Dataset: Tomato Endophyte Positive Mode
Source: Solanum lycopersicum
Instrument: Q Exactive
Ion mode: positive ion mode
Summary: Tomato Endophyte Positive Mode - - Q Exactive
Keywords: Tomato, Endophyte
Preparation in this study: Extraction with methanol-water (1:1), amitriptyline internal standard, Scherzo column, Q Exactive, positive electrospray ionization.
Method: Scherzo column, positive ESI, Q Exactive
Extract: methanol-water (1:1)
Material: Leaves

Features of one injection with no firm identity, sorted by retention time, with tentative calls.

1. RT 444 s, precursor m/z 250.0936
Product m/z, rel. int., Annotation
136.062, 100, C5H6N5+
152.057, 15, C5H6N5O+
177.077, 17, C8H9N4O+
186.022, 5, 
206.104, 18, C9H12N5O+
250.094, 33, C10H12N5O3+ (precursor)
-> Tentative composition C10H12N5O3+. Estimated probability 0.75.
Chance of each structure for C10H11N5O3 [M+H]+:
  Nc1ncnc2c1ncn2C1OC(CO)C2OC21 (8%)
  3-(6-aminopurin-9-yl)-2-oxabicyclo[3.1.0]hexane-5,6-diol, Nc1ncnc2c1ncn2C1CC2(O)C(O)C2O1 (5%)
  4-(6-aminopurin-9-yl)cyclopent-4-ene-1,2,3-triol, Nc1ncnc2c1ncn2C1=CC(O)C(O)C1O (4%)
  something else (83%)

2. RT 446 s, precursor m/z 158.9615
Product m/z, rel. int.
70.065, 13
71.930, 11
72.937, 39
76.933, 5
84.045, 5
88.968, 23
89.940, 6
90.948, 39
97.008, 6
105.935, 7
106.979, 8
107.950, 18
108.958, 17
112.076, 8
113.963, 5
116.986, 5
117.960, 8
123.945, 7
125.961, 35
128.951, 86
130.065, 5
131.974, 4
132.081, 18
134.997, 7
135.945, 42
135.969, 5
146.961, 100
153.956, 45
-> Reads as inorganic or metal-containing ion. Estimated probability 0.80.

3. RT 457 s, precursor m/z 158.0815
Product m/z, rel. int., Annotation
70.065, 100, C4H8N+ pyrrolinium (proline/pyrrolidine immonium)
112.076, 60, C6H10NO+
116.071, 29, C5H10NO2+
158.081, 8, C7H12NO3+ (precursor)
-> Likely N-acetylproline, CC(=O)N1CCCC1C(=O)O (C7H11NO3, [M+H]+). Estimated probability 0.78.
Chance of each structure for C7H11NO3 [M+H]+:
  N-acetylproline, CC(=O)N1CCCC1C(=O)O (78%)
  2-acetamidopent-4-enoic acid, C=CCC(NC(C)=O)C(=O)O (3%)
  something else (19%)

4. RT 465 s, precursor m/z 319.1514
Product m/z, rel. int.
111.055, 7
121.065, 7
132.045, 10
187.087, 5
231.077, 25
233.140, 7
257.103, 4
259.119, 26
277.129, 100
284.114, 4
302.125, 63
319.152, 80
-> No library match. Candidate ion formulas, none certain: C14H19N6O3+ 0.70; C13H23N2O7+ 0.29. The first would be C14H18N6O3 as [M+H]+. If C14H19N6O3+: fragment formulas: 302.125 C14H16N5O3+, 284.114 C14H14N5O2+, 277.129 C13H17N4O3+, 259.119 C13H15N4O2+, 257.103 C13H13N4O2+, 233.140 C12H17N4O+, 231.077 C12H11N2O3+, 187.087 C11H11N2O+, 132.045 C8H6NO+, 121.065 C8H9O+, 111.055 C5H7N2O+. Precursor loses NH3 to 302.125.

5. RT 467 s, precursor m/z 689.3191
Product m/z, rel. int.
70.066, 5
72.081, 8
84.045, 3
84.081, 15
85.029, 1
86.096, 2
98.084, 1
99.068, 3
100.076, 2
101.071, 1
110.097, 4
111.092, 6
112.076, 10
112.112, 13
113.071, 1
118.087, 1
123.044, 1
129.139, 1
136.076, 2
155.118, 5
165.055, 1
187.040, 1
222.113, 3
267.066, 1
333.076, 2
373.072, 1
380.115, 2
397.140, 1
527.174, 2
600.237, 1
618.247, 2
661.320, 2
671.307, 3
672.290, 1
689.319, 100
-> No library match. Candidate ion formulas, none certain: C37H45N4O9+ 0.23; C40H46N2NaO7+ 0.20; C25H49N6O16+ 0.13. Precursor loses H2O to 671.307. Low-mass fragments fit 155.118 C8H15N2O+, 136.076 C8H10NO+, 129.139 C7H17N2+, 118.087 C5H12NO2+, 113.071 C5H9N2O+, 112.112 C7H14N+, 112.076 C6H10NO+, 111.092 C6H11N2+, 110.097 C7H12N+, 100.076 C5H10NO+, 86.096 C5H12N+, 85.029 C4H5O2+, 84.081 C5H10N+, 84.045 C4H6NO+, 72.081 C4H10N+, 70.066 C4H8N+.

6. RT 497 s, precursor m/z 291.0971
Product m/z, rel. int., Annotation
118.065, 8, C8H8N+
130.065, 95, C9H8N+
132.081, 27, C9H10N+
142.065, 5, C10H8N+
144.081, 8, C10H10N+
146.060, 21, C9H8NO+
157.076, 4, C10H9N2+
159.092, 100, C10H11N2+
160.076, 8, C10H10NO+
170.060, 32, C11H8NO+
183.092, 6, C12H11N2+
184.076, 23, C12H10NO+
185.071, 45, C11H9N2O+
187.087, 6, C11H11N2O+
188.071, 51, C11H10NO2+
200.071, 11, C12H10NO2+
201.102, 17, C12H13N2O+
227.082, 65, C13H11N2O2+
231.077, 4, C12H11N2O3+
245.092, 91, C13H13N2O3+
255.076, 5, C14H11N2O3+
273.087, 10, C14H13N2O4+
-> Tentatively Malonyltryptophan, O=C(O)CC(=O)NC(Cc1c[nH]c2ccccc12)C(=O)O (C14H14N2O5, [M+H]+). Estimated probability 0.68.
Chance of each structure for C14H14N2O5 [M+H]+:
  Malonyltryptophan, O=C(O)CC(=O)NC(Cc1c[nH]c2ccccc12)C(=O)O (68%)
  something else (32%)

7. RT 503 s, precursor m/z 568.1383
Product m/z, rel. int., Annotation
76.040, 7, C2H6NO2+
84.045, 6, C4H6NO+
85.040, 12, C3H5N2O+
92.017, 9, C2H6NOS+
108.044, 5, C6H6NO+
112.039, 5, C5H6NO2+
113.035, 6, C4H5N2O2+
130.050, 28, C5H8NO3+
131.045, 19, C4H7N2O3+
131.994, 5, 
136.039, 22, C7H6NO2+
140.017, 21, C6H6NOS+
142.032, 17, C6H8NOS+
160.007, 4, C5H6NO3S+
168.012, 6, C7H6NO2S+
170.027, 10, C7H8NO2S+
177.033, 100, 
181.061, 5, C8H9N2O3+
185.038, 17, 
193.061, 4, C9H9N2O3+
211.071, 6, C9H11N2O4+
215.049, 7, 
231.044, 47, 
235.021, 9, 
243.044, 17, 
245.059, 10, 
271.020, 7, 
288.065, 6, 
306.075, 7, 
421.085, 26, 
475.095, 7, C17H23N4O8S2+
550.128, 7, C19H28N5O10S2+
-> Tentative composition C19H30N5O11S2+. Another ion of the same compound would help confirm this. Estimated probability 0.77.

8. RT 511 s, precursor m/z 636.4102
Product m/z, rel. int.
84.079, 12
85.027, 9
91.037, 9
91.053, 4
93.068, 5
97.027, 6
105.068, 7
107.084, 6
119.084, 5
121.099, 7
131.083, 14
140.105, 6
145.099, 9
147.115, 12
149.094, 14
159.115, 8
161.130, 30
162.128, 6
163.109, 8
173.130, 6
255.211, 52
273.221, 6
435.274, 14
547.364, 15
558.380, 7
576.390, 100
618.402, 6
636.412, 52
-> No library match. Formula: undetermined. Precursor loses C2H4O2 to 576.390. Low-mass fragments fit 162.128 C11H16N+.

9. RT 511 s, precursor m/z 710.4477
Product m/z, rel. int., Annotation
70.065, 9, C4H8N+
73.029, 16, C3H5O2+
79.054, 2, C6H7+
81.070, 3, C6H9+
85.028, 6, C4H5O2+
91.039, 2, C3H7O3+
91.054, 2, C7H7+
93.070, 2, C7H9+
95.086, 2, C7H11+
96.081, 1, C6H10N+
97.028, 7, C5H5O2+
105.070, 5, C8H9+
107.086, 3, C8H11+
109.101, 2, C8H13+
114.091, 5, C6H12NO+
115.039, 6, C5H7O3+
117.070, 1, C9H9+
119.086, 3, C9H11+
121.101, 2, C9H13+
124.112, 5, C8H14N+
126.128, 7, C8H16N+
127.039, 1, C6H7O3+
131.086, 1, C10H11+
133.101, 3, C10H13+
145.050, 1, C6H9O4+
145.101, 4, C11H13+
147.117, 7, C11H15+
159.117, 4, C12H15+
161.133, 16, C12H17+
173.132, 3, C13H17+
185.133, 1, C14H17+
199.148, 1, C15H19+
255.211, 13, C19H27+
560.395, 1, C33H54NO6+
692.438, 9, C38H62NO10+
710.448, 100, C38H64NO11+ (precursor)
-> [M+H]+ of C38H63NO11; a weak lead is CC1CCC2(NC1)OC1CC3C4CCC5CC(OC6OC(CO)C(OC7OCC(O)C(O)C7O)C(O)C6O)CCC5(C)C4CCC3(C)C1C2C or something close to it. Estimated probability 0.51.
Chance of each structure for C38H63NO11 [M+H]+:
  CC1CCC2(NC1)OC1CC3C4CCC5CC(OC6OC(CO)C(OC7OCC(O)C(O)C7O)C(O)C6O)CCC5(C)C4CCC3(C)C1C2C (33%)
  CC1CCC2(NC1)OC1CC3C4CCC5CC(OC6OC(CO)C(O)C(OC7OCC(O)C(O)C7O)C6O)CCC5(C)C4CCC3(C)C1C2C (4%)
  CC1CCC2(NC1)OC1CC3C4CCC5CC(OC6OC(COC7OCC(O)C(O)C7O)C(O)C(O)C6O)CCC5(C)C4CCC3(C)C1C2C (3%)
  something else (60%)

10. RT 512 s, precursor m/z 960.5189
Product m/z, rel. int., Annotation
70.065, 9, C4H8N+
81.034, 8, C5H5O+
81.070, 7, C6H9+
84.081, 24, C5H10N+
85.029, 100, C4H5O2+
91.039, 12, C3H7O3+
91.054, 12, C7H7+
93.070, 12, C7H9+
97.028, 43, C5H5O2+
99.044, 7, C5H7O2+
105.070, 14, C8H9+
107.086, 14, C8H11+
109.029, 11, C6H5O2+
109.065, 7, C7H9O+
119.085, 8, C9H11+
121.101, 13, C9H13+
124.112, 6, C8H14N+
127.039, 36, C6H7O3+
131.086, 34, C10H11+
133.101, 6, C10H13+
140.107, 12, C8H14NO+
145.050, 29, C6H9O4+
145.101, 15, C11H13+
147.117, 15, C11H15+
149.096, 24, C10H13O+
159.117, 11, C12H15+
161.133, 32, C12H17+
162.128, 13, C11H16N+
163.060, 6, C6H11O5+
163.112, 11, C11H15O+
173.133, 8, C13H17+
255.211, 37, C19H27+
273.220, 8, 
447.346, 6, C28H47O4+
900.496, 54, C45H74NO17+
960.517, 25, C47H78NO19+ (precursor)
-> Ion C47H78NO19+, likely [M+H]+ of C47H77NO19; structure open. Estimated probability 0.80.
Chance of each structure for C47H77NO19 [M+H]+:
  CC(=O)OC1CC(C)CNC12OC1CC3C4CCC5CC(OC6OC(CO)C(OC7OC(CO)C(O)C(O)C7OC7OC(CO)C(O)C(O)C7O)C(O)C6O)CCC5(C)C4CCC3(C)C1C2C (in silico) (12%)
  CC(=O)OC1CC(C)CNC12OC1CC3C4CCC5CC(OC6OC(CO)C(O)C(OC7OC(CO)C(O)C(O)C7O)C6OC6OC(CO)C(O)C(O)C6O)CCC5(C)C4CCC3(C)C1C2C (in silico) (4%)
  something else (84%)

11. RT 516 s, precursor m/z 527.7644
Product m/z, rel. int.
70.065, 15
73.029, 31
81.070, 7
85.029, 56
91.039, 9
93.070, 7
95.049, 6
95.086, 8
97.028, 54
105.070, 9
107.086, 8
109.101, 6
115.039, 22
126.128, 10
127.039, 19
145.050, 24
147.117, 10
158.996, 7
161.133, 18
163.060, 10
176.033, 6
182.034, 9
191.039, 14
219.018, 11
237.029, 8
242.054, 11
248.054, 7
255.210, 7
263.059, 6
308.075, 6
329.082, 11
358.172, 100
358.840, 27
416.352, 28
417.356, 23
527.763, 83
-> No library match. Formula: undetermined. Low-mass fragments fit 161.133 C12H17+, 147.117 C11H15+, 127.039 C6H7O3+, 126.128 C8H16N+, 115.039 C5H7O3+, 109.101 C8H13+, 107.086 C8H11+, 105.070 C8H9+, 97.028 C5H5O2+, 95.086 C7H11+, 95.049 C6H7O+, 93.070 C7H9+, 91.039 C3H7O3+, 85.029 C4H5O2+, 81.070 C6H9+, 73.029 C3H5O2+, 70.065 C4H8N+.

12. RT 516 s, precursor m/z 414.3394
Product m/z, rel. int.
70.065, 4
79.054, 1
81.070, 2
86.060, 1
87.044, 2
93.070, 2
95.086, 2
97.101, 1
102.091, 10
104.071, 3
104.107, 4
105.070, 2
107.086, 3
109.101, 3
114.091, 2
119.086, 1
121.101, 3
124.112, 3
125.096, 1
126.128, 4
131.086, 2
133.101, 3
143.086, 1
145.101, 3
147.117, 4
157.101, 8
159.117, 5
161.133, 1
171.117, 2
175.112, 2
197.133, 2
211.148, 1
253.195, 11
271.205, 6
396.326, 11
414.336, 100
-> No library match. Formula: undetermined. Low-mass fragments fit 171.117 C13H15+, 161.133 C12H17+, 159.117 C12H15+, 157.101 C12H13+, 147.117 C11H15+, 145.101 C11H13+, 143.086 C11H11+, 133.101 C10H13+, 131.086 C10H11+, 126.128 C8H16N+, 125.096 C8H13O+, 124.112 C8H14N+, 121.101 C9H13+, 119.086 C9H11+, 114.091 C6H12NO+, 109.101 C8H13+, 107.086 C8H11+, 105.070 C8H9+, 104.107 C5H14NO+, 104.071 C4H10NO2+, 102.091 C5H12NO+, 97.101 C7H13+, 95.086 C7H11+, 93.070 C7H9+, 87.044 C4H7O2+, 86.060 C4H8NO+, 81.070 C6H9+, 79.054 C6H7+, 70.065 C4H8N+.

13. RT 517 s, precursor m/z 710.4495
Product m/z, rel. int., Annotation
70.065, 6, C4H8N+
73.029, 16, C3H5O2+
79.054, 2, C6H7+
81.070, 4, C6H9+
85.028, 7, C4H5O2+
91.039, 1, C3H7O3+
91.054, 2, C7H7+
93.070, 3, C7H9+
95.086, 2, C7H11+
97.028, 6, C5H5O2+
105.070, 4, C8H9+
107.085, 3, C8H11+
109.065, 1, C7H9O+
109.101, 2, C8H13+
114.091, 4, C6H12NO+
115.039, 5, C5H7O3+
119.086, 3, C9H11+
121.101, 1, C9H13+
124.112, 6, C8H14N+
126.128, 6, C8H16N+
127.039, 1, C6H7O3+
131.086, 1, C10H11+
133.101, 3, C10H13+
145.049, 1, C6H9O4+
145.101, 5, C11H13+
147.117, 7, C11H15+
159.117, 4, C12H15+
161.133, 14, C12H17+
173.133, 4, C13H17+
253.195, 2, C19H25+
254.199, 2, 
255.211, 8, C19H27+
271.205, 8, C19H27O+
272.209, 6, 
692.437, 6, C38H62NO10+
710.448, 100, C38H64NO11+ (precursor)
-> [M+H]+ of C38H63NO11; a weak lead is CC1CCC2(NC1)OC1CC3C4CCC5CC(OC6OC(CO)C(OC7OCC(O)C(O)C7O)C(O)C6O)CCC5(C)C4CCC3(C)C1C2C or something close to it. Estimated probability 0.51.
Chance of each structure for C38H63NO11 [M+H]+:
  CC1CCC2(NC1)OC1CC3C4CCC5CC(OC6OC(CO)C(OC7OCC(O)C(O)C7O)C(O)C6O)CCC5(C)C4CCC3(C)C1C2C (33%)
  CC1CCC2(NC1)OC1CC3C4CCC5CC(OC6OC(CO)C(O)C(OC7OCC(O)C(O)C7O)C6O)CCC5(C)C4CCC3(C)C1C2C (4%)
  CC1CCC2(NC1)OC1CC3C4CCC5CC(OC6OC(COC7OCC(O)C(O)C7O)C(O)C(O)C6O)CCC5(C)C4CCC3(C)C1C2C (3%)
  something else (60%)

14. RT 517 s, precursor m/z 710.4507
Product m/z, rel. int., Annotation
70.065, 7, C4H8N+
73.029, 14, C3H5O2+
79.054, 1, C6H7+
81.070, 3, C6H9+
85.028, 8, C4H5O2+
91.039, 2, C3H7O3+
93.070, 2, C7H9+
95.086, 2, C7H11+
97.029, 6, C5H5O2+
105.070, 4, C8H9+
107.086, 3, C8H11+
109.065, 1, C7H9O+
109.101, 2, C8H13+
114.091, 4, C6H12NO+
115.039, 5, C5H7O3+
119.086, 2, C9H11+
121.101, 1, C9H13+
124.112, 3, C8H14N+
126.128, 7, C8H16N+
127.039, 2, C6H7O3+
133.102, 2, C10H13+
145.101, 5, C11H13+
147.117, 7, C11H15+
159.117, 5, C12H15+
161.133, 14, C12H17+
171.117, 1, C13H15+
173.133, 3, C13H17+
253.195, 3, C19H25+
254.198, 2, 
255.211, 11, C19H27+
271.205, 10, C19H27O+
272.209, 8, 
273.221, 2, C19H29O+
416.325, 1, 
692.437, 9, C38H62NO10+
710.448, 100, C38H64NO11+ (precursor)
-> [M+H]+ of C38H63NO11; a weak lead is CC1CCC2(NC1)OC1CC3C4CCC5CC(OC6OC(CO)C(OC7OCC(O)C(O)C7O)C(O)C6O)CCC5(C)C4CCC3(C)C1C2C or something close to it. Class: Steroids and steroid derivatives. Estimated probability 0.51.
Chance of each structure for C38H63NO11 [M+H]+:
  CC1CCC2(NC1)OC1CC3C4CCC5CC(OC6OC(CO)C(OC7OCC(O)C(O)C7O)C(O)C6O)CCC5(C)C4CCC3(C)C1C2C (33%)
  CC1CCC2(NC1)OC1CC3C4CCC5CC(OC6OC(CO)C(O)C(OC7OCC(O)C(O)C7O)C6O)CCC5(C)C4CCC3(C)C1C2C (4%)
  CC1CCC2(NC1)OC1CC3C4CCC5CC(OC6OC(COC7OCC(O)C(O)C7O)C(O)C(O)C6O)CCC5(C)C4CCC3(C)C1C2C (3%)
  something else (60%)

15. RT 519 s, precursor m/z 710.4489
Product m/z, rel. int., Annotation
70.065, 7, C4H8N+
73.029, 10, C3H5O2+
79.054, 2, C6H7+
81.070, 3, C6H9+
85.028, 8, C4H5O2+
91.039, 2, C3H7O3+
91.054, 2, C7H7+
93.070, 2, C7H9+
95.085, 3, C7H11+
97.028, 8, C5H5O2+
105.070, 4, C8H9+
107.086, 3, C8H11+
109.101, 3, C8H13+
114.092, 4, C6H12NO+
115.039, 5, C5H7O3+
119.086, 2, C9H11+
121.101, 1, C9H13+
124.112, 4, C8H14N+
126.128, 6, C8H16N+
127.039, 3, C6H7O3+
133.101, 3, C10H13+
145.049, 2, C6H9O4+
145.101, 4, C11H13+
147.117, 7, C11H15+
157.101, 1, C12H13+
159.117, 4, C12H15+
161.133, 14, C12H17+
173.133, 3, C13H17+
253.195, 2, C19H25+
255.211, 9, C19H27+
271.206, 3, C19H27O+
272.209, 3, 
415.320, 2, C27H43O3+
416.320, 2, 
692.438, 7, C38H62NO10+
710.448, 100, C38H64NO11+ (precursor)
-> [M+H]+ of C38H63NO11; a weak lead is CC1CCC2(NC1)OC1CC3C4CCC5CC(OC6OC(CO)C(OC7OCC(O)C(O)C7O)C(O)C6O)CCC5(C)C4CCC3(C)C1C2C or something close to it. Estimated probability 0.51.
Chance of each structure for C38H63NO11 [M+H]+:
  CC1CCC2(NC1)OC1CC3C4CCC5CC(OC6OC(CO)C(OC7OCC(O)C(O)C7O)C(O)C6O)CCC5(C)C4CCC3(C)C1C2C (33%)
  CC1CCC2(NC1)OC1CC3C4CCC5CC(OC6OC(CO)C(O)C(OC7OCC(O)C(O)C7O)C6O)CCC5(C)C4CCC3(C)C1C2C (4%)
  CC1CCC2(NC1)OC1CC3C4CCC5CC(OC6OC(COC7OCC(O)C(O)C7O)C(O)C(O)C6O)CCC5(C)C4CCC3(C)C1C2C (3%)
  something else (60%)
